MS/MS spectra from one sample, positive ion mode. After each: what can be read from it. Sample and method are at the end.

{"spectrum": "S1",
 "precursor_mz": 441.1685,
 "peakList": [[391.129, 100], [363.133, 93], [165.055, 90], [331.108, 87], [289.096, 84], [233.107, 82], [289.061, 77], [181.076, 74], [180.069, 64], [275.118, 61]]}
Probably not a sample metabolite as such: calcium adduct ion, CaC17H29N4O7+. (p = 0.53). It comes off at 308 s.

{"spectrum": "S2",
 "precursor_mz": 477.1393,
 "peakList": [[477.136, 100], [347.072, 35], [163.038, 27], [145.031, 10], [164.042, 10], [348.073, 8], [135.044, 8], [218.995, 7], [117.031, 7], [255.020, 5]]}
Ion formula probably C21H26NaO11+. This ion alone may not settle the call. (p = 0.89). It comes off at 312 s.
Peaks: 117.031: C6H6NaO+; 135.044: C8H7O2+; 163.038: C9H7O3+; 347.072: C15H16NaO8+; 477.136: C21H26NaO11+ (precursor)

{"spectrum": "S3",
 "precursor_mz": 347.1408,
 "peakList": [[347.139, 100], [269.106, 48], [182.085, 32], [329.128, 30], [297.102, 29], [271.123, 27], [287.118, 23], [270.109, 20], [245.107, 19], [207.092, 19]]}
Ion formula probably C21H19N2O3+. It comes off at 317 s.

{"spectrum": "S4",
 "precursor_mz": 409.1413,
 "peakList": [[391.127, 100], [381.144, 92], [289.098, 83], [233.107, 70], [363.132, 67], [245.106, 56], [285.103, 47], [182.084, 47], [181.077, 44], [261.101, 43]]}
Likely metal adduct ion. (p = 0.67). It comes off at 319 s.

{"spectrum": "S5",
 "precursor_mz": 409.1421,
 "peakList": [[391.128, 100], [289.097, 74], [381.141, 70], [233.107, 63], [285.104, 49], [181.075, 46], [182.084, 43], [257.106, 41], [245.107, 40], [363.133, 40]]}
Likely metal adduct ion. (p = 0.67). It comes off at 321 s.

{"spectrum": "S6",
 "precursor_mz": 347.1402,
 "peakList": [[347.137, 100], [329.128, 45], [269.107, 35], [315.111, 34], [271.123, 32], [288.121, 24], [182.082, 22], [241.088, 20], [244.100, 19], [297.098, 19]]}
Ion formula probably C21H19N2O3+. A better scan would help confirm this. It comes off at 322 s.

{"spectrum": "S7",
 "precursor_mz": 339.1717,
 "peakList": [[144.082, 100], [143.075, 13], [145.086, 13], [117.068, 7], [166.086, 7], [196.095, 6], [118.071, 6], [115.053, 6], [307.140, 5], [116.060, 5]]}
C20H23N2O3+; most likely C20H22N2O3 as [M+H]+. No structure assigned. It comes off at 324 s.

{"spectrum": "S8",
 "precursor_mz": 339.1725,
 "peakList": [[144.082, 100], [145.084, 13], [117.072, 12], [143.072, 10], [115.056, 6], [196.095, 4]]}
C20H23N2O3+; most likely C20H22N2O3 as [M+H]+. No structure assigned. It comes off at 325 s.

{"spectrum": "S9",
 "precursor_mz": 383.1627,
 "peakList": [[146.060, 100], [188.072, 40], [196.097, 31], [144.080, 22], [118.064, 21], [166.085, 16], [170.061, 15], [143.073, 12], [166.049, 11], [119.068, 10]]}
C21H23N2O5+; most likely C21H22N2O5 as [M+H]+. No structure assigned. (p = 0.71). It comes off at 327 s.
Ranked candidates for C21H22N2O5 [M+H]+: CC1OC=C(C(=O)O)C2CC3c4[nH]c5ccccc5c4CC(C(=O)O)N3CC12, p=0.20; not listed, p=0.80
Peaks: 118.064: C8H8N+; 143.073: C10H9N+•; 144.080: C10H10N+; 146.060: C9H8NO+; 166.049: C8H8NO3+; 166.085: C9H12NO2+; 170.061: C11H8NO+; 196.097: C10H14NO3+

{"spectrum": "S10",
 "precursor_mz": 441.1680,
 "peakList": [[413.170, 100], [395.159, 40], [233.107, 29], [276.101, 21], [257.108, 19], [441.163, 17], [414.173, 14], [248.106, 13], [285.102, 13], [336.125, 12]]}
Ion formula probably C23H25N2O7+. (p = 0.51). It comes off at 328 s.
Peaks: 233.107: C16H13N2+; 248.106: C17H14NO+; 257.108: C18H13N2+; 395.159: C22H23N2O5+ loss of CH2O2; 413.170: C22H25N2O6+ loss of CO; 441.163: C23H25N2O7+ (precursor)

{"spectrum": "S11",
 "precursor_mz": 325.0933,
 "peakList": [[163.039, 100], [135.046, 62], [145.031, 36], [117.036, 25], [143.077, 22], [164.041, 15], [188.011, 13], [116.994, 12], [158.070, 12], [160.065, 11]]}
Ion formula probably C15H17O8+. Much of the strong signal is not assigned to this ion. It comes off at 330 s.

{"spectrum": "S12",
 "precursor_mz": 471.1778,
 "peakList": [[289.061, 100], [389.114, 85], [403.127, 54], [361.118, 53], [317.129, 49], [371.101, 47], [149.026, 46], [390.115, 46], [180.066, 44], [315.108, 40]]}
Likely metal adduct ion. (p = 0.59). It comes off at 348 s.

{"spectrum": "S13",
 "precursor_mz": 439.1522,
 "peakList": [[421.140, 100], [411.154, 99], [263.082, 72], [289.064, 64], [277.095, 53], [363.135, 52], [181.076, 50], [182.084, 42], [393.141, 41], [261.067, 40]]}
Probably not a sample metabolite as such: calcium adduct ion, CaC17H27N4O7+. (p = 0.59). It comes off at 352 s.

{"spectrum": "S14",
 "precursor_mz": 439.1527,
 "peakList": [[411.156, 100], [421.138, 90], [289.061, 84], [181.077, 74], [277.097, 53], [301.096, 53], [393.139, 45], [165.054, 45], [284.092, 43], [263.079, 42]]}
Probably not a sample metabolite as such: calcium adduct ion, CaC17H27N4O7+. (p = 0.59). It comes off at 353 s.

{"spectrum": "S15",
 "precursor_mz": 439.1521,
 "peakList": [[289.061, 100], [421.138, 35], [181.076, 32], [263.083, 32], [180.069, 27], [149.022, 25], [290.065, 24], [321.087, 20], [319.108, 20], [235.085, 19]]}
Probably not a sample metabolite as such: calcium adduct ion, CaC17H27N4O7+. (p = 0.59). It comes off at 355 s.

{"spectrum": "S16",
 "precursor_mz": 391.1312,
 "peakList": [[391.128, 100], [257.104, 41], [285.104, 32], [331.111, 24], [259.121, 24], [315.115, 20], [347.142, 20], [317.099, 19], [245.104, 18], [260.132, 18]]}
Composition C22H19N2O5+; not identified further. A better scan would help confirm this. It comes off at 355 s.

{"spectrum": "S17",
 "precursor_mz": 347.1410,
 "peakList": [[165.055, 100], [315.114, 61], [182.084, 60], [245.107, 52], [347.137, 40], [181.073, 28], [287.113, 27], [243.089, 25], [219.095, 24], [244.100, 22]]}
Probably not a sample metabolite as such: calcium adduct ion, CaC18H24N2ONa+. (p = 0.53). It comes off at 359 s.

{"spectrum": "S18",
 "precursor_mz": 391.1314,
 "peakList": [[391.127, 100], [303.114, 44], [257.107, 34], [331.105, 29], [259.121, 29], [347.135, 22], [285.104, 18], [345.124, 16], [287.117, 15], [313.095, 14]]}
C22H19N2O5+; most likely C22H18N2O5 as [M+H]+. No structure assigned. It comes off at 365 s.

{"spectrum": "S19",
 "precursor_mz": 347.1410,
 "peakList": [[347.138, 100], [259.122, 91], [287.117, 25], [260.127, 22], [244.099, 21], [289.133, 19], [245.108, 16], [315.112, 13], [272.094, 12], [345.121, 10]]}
C21H19N2O3+; most likely C21H18N2O3 as [M+H]+. No structure assigned. (p = 0.83). It comes off at 369 s.
Peaks: 244.099: C17H12N2+•; 245.108: C17H13N2+; 259.122: C18H15N2+ loss of C3H4O3; 272.094: C18H12N2O+•; 287.117: C19H15N2O+ loss of C2H4O2; 289.133: C19H17N2O+ loss of C2H2O2; 315.112: C20H15N2O2+ loss of CH4O; 347.138: C21H19N2O3+ (precursor)

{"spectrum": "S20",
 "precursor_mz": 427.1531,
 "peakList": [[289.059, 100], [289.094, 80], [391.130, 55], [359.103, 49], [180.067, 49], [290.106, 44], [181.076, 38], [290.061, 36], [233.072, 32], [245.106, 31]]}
Likely metal adduct ion. (p = 0.71). It comes off at 371 s.

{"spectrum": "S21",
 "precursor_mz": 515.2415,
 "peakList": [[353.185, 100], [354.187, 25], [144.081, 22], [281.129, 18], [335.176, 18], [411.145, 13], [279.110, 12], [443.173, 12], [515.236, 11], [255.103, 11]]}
C27H35N2O8+; most likely C27H34N2O8 as [M+H]+. No structure assigned. A better scan would help confirm this. (p = 0.87). It comes off at 378 s.
Ranked candidates for C27H34N2O8 [M+H]+: C=CC(CO)C1CC2c3c(c4ccccc4n3C3OC(CO)C(O)C(O)C3O)CCN2C=C1C(=O)OC, p=0.11; not listed, p=0.89
Peaks: 144.081: C10H10N+; 279.110: C14H17NO5+•; 281.129: C17H17N2O2+; 335.176: C21H23N2O2+; 353.185: C21H25N2O3+; 411.145: C23H23O7+; 443.173: C27H25NO5+•; 515.236: C27H35N2O8+ (precursor)

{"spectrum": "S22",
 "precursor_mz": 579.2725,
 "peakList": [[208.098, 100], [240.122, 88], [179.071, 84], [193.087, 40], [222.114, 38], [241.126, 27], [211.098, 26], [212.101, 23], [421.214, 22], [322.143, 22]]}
Ion formula probably C32H39N2O8+. (p = 0.56). It comes off at 380 s.
Peaks: 179.071: C10H11O3+; 193.087: C11H13O3+; 240.122: C12H18NO4+; 322.143: C20H20NO3+; 421.214: C25H29N2O4+

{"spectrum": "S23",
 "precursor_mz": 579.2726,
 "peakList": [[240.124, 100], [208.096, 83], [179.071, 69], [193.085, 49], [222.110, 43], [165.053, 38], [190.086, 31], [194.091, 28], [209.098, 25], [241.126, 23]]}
Ion formula probably C32H39N2O8+. (p = 0.56). It comes off at 382 s.
Peaks: 179.071: C10H11O3+; 190.086: C11H12NO2+; 193.085: C11H13O3+; 208.096: C11H14NO3+; 240.124: C12H18NO4+

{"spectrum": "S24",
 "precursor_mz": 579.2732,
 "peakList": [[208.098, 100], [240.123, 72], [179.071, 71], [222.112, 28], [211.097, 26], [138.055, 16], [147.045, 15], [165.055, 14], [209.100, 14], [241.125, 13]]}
Ion formula probably C32H39N2O8+. (p = 0.56). It comes off at 392 s.
Peaks: 138.055: C7H8NO2+; 165.055: C9H9O3+; 179.071: C10H11O3+; 208.098: C11H14NO3+; 211.097: C11H15O4+; 222.112: C12H16NO3+; 240.123: C12H18NO4+

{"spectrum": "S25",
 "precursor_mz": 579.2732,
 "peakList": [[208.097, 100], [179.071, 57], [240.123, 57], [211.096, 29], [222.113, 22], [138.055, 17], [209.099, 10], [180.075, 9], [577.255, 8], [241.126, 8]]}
Ion formula probably C32H39N2O8+. (p = 0.56). It comes off at 393 s.
Peaks: 138.055: C7H8NO2+; 179.071: C10H11O3+; 208.097: C11H14NO3+; 211.096: C11H15O4+; 222.113: C12H16NO3+; 240.123: C12H18NO4+

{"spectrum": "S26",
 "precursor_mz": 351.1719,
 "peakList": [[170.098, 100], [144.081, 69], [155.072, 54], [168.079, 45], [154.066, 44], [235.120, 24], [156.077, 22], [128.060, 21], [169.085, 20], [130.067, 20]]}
Ion formula probably C21H23N2O3+. A better scan would help confirm this. It comes off at 467 s.

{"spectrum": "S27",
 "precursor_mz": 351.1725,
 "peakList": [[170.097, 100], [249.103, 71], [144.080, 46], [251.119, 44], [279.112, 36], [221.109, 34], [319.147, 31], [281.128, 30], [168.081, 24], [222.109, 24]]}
Tentatively vallesiachotamine, CC=C(C=O)C1CC2c3[nH]c4ccccc4c3CCN2C=C1C(=O)OC or a related isomer (C21H22N2O3, [M+H]+). (p = 0.58). It comes off at 486 s.
Ranked candidates for C21H22N2O3 [M+H]+: vallesiachotamine, CC=C(C=O)C1CC2c3[nH]c4ccccc4c3CCN2C=C1C(=O)OC, p=0.32; 19-epi-Cathenamine, COC(=O)C1=COC(C)C2=CN3CCc4c([nH]c5ccccc45)C3CC12, p=0.10; not listed, p=0.58
Peaks: 144.080: C10H10N+; 168.081: C12H10N+; 170.097: C12H12N+; 249.103: C16H13N2O+; 251.119: C16H15N2O+; 281.128: C17H17N2O2+ loss of C4H6O

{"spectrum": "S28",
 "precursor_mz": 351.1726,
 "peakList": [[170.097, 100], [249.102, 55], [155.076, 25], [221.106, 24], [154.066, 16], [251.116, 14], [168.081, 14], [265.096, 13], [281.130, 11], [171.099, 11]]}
C21H23N2O3+; most likely C21H22N2O3 as [M+H]+. No structure assigned. (p = 0.83). It comes off at 491 s.
Ranked candidates for C21H22N2O3 [M+H]+: vallesiachotamine, CC=C(C=O)C1CC2c3[nH]c4ccccc4c3CCN2C=C1C(=O)OC, p=0.26; 19-epi-Cathenamine, COC(=O)C1=COC(C)C2=CN3CCc4c([nH]c5ccccc45)C3CC12, p=0.05; not listed, p=0.69
Peaks: 154.066: C11H8N+; 168.081: C12H10N+; 170.097: C12H12N+; 249.102: C16H13N2O+; 265.096: C16H13N2O2+ loss of C5H10O

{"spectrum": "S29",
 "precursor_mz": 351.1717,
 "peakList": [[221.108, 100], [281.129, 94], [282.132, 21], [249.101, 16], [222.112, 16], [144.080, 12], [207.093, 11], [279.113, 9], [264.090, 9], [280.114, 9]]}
C21H23N2O3+; most likely C21H22N2O3 as [M+H]+. No structure assigned. A better scan would help confirm this. (p = 0.76). It comes off at 496 s.
Ranked candidates for C21H22N2O3 [M+H]+: vallesiachotamine, CC=C(C=O)C1CC2c3[nH]c4ccccc4c3CCN2C=C1C(=O)OC, p=0.19; 19-epi-Cathenamine, COC(=O)C1=COC(C)C2=CN3CCc4c([nH]c5ccccc45)C3CC12, p=0.04; not listed, p=0.77
Peaks: 144.080: C10H10N+; 221.108: C15H13N2+; 279.113: C17H15N2O2+ loss of C4H8O; 281.129: C17H17N2O2+ loss of C4H6O

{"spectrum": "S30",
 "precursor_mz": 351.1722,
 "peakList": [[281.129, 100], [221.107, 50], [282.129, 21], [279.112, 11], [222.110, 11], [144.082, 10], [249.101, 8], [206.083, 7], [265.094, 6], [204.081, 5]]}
C21H23N2O3+; most likely C21H22N2O3 as [M+H]+. No structure assigned. A better scan would help confirm this. (p = 0.77). It comes off at 498 s.
Ranked candidates for C21H22N2O3 [M+H]+: vallesiachotamine, CC=C(C=O)C1CC2c3[nH]c4ccccc4c3CCN2C=C1C(=O)OC, p=0.19; 19-epi-Cathenamine, COC(=O)C1=COC(C)C2=CN3CCc4c([nH]c5ccccc45)C3CC12, p=0.04; not listed, p=0.77
Peaks: 204.081: C15H10N+; 221.107: C15H13N2+; 281.129: C17H17N2O2+ loss of C4H6O

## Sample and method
Sample origin: Psychotria acuminata
Instrument: impact
Preparation in this study: Plant extracts analysed at 10x, 20x or 100x dilution by LC-MS/MS on a Bruker impact QTOF.
Study design: Leaf extracts of several Rubiaceae species (Psychotria, Palicourea, Coussarea) were profiled by LC-MS for metabolite comparison across species. Samples were run at different dilutions with several biological replicates per species.
Dose: 100x dilution
Material: plant extract
Title: Psychotria Plant Extracts
